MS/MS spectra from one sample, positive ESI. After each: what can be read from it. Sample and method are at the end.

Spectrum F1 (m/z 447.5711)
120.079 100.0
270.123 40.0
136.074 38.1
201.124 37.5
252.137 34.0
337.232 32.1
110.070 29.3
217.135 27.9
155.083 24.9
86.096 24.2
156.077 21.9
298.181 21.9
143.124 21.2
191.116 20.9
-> Low-mass fragments fit 86.096 C5H12N+. Often a marker: 86.096 (leucine or isoleucine immonium); isomers are possible. Formula: undetermined. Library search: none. RT = 2.8 min

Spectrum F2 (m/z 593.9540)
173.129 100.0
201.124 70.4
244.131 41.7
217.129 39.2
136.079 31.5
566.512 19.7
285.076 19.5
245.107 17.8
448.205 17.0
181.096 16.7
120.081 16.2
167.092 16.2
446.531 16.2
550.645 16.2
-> Low-mass fragments fit 120.081 C8H10N+. Often a marker: 120.081 (phenylalanine immonium); isomers are possible. Formula: undetermined. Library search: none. RT = 3.2 min

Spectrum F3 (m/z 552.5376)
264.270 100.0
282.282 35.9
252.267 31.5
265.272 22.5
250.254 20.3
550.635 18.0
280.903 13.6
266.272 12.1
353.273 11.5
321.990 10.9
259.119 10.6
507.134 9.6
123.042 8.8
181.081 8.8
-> Likely formula C35H69NO3 ([M+H]+, ion C35H70NO3+). Likely class: Sphingolipids. RT = 6.6 min.
Fragment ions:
  250.254: C17H32N+
  252.267: C17H34N+
  264.270: C18H34N+

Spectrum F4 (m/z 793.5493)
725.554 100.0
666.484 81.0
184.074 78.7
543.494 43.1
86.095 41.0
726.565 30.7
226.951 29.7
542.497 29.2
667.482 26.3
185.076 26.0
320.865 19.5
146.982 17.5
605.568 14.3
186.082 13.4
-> Likely formula C44H74NO8P ([M+NH4]+, ion C44H78N2O8P+). RT = 6.7 min.
Fragment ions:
  86.095: C5H12N+
  543.494: C40H63+
  605.568: C43H73O+
  666.484: C38H69NO6P+

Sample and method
Source: Cutibacterium acnes
Instrument: maXis
Preparation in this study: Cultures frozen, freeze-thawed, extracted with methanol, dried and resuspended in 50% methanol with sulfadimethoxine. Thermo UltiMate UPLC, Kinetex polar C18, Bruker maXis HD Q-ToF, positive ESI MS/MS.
Medium: fecal culture medium with bile salts
Extract: methanol
Material: bacterial culture
Time: 72 h anaerobic incubation
Method: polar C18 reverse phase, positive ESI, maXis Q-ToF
Strain: Propionibacterium acnes HL005PA3
Project: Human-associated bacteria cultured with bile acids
